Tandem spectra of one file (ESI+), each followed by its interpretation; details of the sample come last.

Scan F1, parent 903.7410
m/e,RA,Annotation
46.0661,16,
60.0818,5,
98.0936,9,
100.1120,238,C6H14N+
601.5146,9,
621.4821,11,C36H65N2O6+
623.4941,17,
903.7388,999,C54H99N2O8+ (precursor)
ID: Ion formula probably C54H99N2O8+. A better scan would help confirm this.
Chance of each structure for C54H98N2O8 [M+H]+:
  CCCCCCC=CCCCCCOC(=O)CCC(CCC(=O)OCCCCC=CCCCCCC)(CCC(=O)OCCCCC=CCCCCCC)NC(=O)OCCCCN(C)C: 0.14
  other: 0.86

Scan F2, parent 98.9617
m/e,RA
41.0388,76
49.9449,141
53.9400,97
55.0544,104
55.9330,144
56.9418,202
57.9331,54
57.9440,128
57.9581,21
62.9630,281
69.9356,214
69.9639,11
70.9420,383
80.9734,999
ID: Likely inorganic or metal-containing ion.

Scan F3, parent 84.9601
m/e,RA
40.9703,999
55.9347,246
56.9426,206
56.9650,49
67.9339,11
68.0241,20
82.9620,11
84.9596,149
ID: Likely inorganic or metal-containing ion.

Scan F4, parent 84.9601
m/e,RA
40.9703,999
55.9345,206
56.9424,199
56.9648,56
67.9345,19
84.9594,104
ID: Likely inorganic or metal-containing ion.

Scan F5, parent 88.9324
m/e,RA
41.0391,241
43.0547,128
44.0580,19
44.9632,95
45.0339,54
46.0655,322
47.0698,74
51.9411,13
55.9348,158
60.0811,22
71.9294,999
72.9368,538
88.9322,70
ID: Probably not a sample metabolite as such: iron adduct ion, FeHO2+.

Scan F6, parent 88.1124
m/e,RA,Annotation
41.0392,386,C3H5+ (loss of C2H9N)
42.0340,21,
43.0548,534,C3H7+ (loss of C2H7N)
43.9664,26,
44.0504,140,C2H6N+ (loss of C3H8)
46.0657,999,C2H8N+ (loss of C3H6)
55.9346,80,
55.9564,32,
58.0635,10,
59.9299,48,
60.0811,42,C3H10N+ (loss of C2H4)
69.9354,15,
70.9423,13,
71.9296,17,
72.9375,25,
88.1126,104,C5H14N+ (precursor)
ID: C5H14N+; most likely C5H13N as [M+H]+. No structure assigned. Class: Organonitrogen compounds.
Chance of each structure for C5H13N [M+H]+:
  N-ethylpropan-1-amine, CCCNCC: 0.16
  N,N-dimethylpropan-1-amine, CCCN(C)C: 0.08
  N-ethylpropan-2-amine, CCNC(C)C: 0.04
  methanidyl-methyl-propan-2-ylazanium, [CH2-][NH+](C)C(C)C: 0.03
  other: 0.69

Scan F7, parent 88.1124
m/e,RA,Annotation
41.0388,519,C3H5+ (loss of C2H9N)
42.0338,35,
43.0549,551,C3H7+ (loss of C2H7N)
44.0495,72,C2H6N+ (loss of C3H8)
46.0657,999,C2H8N+ (loss of C3H6)
55.0529,21,
55.9335,29,
55.9563,41,
58.0646,60,C3H8N+ (loss of C2H6)
59.9290,26,
60.0449,10,
60.0808,130,C3H10N+ (loss of C2H4)
67.9519,14,
71.9292,15,
77.9419,28,
88.1126,133,C5H14N+ (precursor)
ID: C5H14N+; most likely C5H13N as [M+H]+. No structure assigned. Class: Organonitrogen compounds.
Chance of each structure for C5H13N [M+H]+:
  N-ethylpropan-1-amine, CCCNCC: 0.16
  N,N-dimethylpropan-1-amine, CCCN(C)C: 0.08
  N-ethylpropan-2-amine, CCNC(C)C: 0.04
  methanidyl-methyl-propan-2-ylazanium, [CH2-][NH+](C)C(C)C: 0.03
  other: 0.69

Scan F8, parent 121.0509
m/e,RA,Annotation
43.0293,26,
52.0185,40,C3H2N+ (loss of C2H3N3)
67.0294,134,C3H3N2+ (loss of C2H2N2)
77.0386,12,
94.0399,657,C4H4N3+ (loss of HCN)
121.0506,999,C5H5N4+ (precursor)
ID: Likely Purine, c1ncc2nc[nH]c2n1 (C5H4N4, [M+H]+).
Chance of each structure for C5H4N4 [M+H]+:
  Purine, c1ncc2nc[nH]c2n1: 0.86
  other: 0.14

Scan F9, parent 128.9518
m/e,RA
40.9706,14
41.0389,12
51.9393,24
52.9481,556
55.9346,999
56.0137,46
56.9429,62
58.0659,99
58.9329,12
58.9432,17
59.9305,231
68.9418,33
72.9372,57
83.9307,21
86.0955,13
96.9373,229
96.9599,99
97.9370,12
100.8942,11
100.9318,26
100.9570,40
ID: Likely inorganic or metal-containing ion.

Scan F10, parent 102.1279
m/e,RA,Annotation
41.0389,82,C3H5+ (loss of C3H11N)
43.0540,13,
44.0503,200,C2H6N+ (loss of C4H10)
46.0287,40,
46.0659,385,C2H8N+ (loss of C4H8)
55.9324,11,
55.9573,12,
56.0487,19,
56.9337,18,
57.0705,95,C4H9+ (loss of C2H7N)
57.9356,18,
58.0655,999,C3H8N+ (loss of C3H8)
58.8871,12,
69.9824,11,
72.0807,182,C4H10N+ (loss of C2H6)
72.9365,17,
73.9378,112,
74.0568,10,
74.0968,356,C4H12N+ (loss of C2H4)
83.9285,41,
102.1278,331,C6H16N+ (precursor)
ID: Likely Triethylamine, CCN(CC)CC (C6H15N, [M+H]+). Class: Organonitrogen compounds.
Chance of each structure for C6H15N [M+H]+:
  Triethylamine, CCN(CC)CC: 0.80
  other: 0.20

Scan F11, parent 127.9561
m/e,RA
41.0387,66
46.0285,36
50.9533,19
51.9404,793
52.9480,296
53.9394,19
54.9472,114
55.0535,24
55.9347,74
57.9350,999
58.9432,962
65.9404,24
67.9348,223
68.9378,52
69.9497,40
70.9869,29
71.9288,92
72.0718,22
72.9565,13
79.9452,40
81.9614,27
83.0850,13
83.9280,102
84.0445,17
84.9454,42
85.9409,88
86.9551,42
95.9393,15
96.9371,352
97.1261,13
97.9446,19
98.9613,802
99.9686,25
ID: Likely inorganic or metal-containing ion.

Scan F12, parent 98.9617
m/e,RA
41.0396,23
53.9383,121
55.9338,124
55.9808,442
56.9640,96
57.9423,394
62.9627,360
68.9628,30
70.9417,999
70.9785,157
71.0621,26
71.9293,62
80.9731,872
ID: Likely inorganic or metal-containing ion.

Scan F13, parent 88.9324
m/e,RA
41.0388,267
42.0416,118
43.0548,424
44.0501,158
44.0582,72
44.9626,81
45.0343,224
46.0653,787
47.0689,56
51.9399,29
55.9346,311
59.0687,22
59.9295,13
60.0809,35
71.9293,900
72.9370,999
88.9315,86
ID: Probably not a sample metabolite as such: iron adduct ion, FeHO2+.

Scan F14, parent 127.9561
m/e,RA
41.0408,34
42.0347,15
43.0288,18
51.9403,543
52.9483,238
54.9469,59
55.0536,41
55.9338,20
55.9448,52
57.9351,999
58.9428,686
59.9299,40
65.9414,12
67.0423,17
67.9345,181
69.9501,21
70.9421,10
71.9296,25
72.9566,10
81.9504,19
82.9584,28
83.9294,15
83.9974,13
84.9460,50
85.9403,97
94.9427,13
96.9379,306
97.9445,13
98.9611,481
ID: Likely inorganic or metal-containing ion.

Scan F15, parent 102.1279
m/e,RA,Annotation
41.0385,21,
44.0497,82,C2H6N+ (loss of C4H10)
45.0463,20,
46.0293,76,
46.0654,394,C2H8N+ (loss of C4H8)
56.9422,14,
57.0710,64,
58.0654,999,C3H8N+ (loss of C3H8)
71.9277,16,
72.0807,205,C4H10N+ (loss of C2H6)
72.9360,35,
73.9373,55,
74.0963,357,C4H12N+ (loss of C2H4)
74.9305,19,
83.9292,21,
102.1279,297,C6H16N+ (precursor)
ID: Likely Triethylamine, CCN(CC)CC (C6H15N, [M+H]+). Class: Organonitrogen compounds.
Chance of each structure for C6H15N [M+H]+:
  Triethylamine, CCN(CC)CC: 0.80
  other: 0.20

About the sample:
Source: Homo sapiens
Instrument: 6545 Q-TOF LC/MS
Study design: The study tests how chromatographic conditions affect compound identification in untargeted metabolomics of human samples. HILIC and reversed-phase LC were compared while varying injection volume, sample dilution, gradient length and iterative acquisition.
Dose: 20 uL injection
Project: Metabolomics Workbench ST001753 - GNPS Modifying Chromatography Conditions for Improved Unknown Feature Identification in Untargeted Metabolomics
Tags: GNPS
Accession: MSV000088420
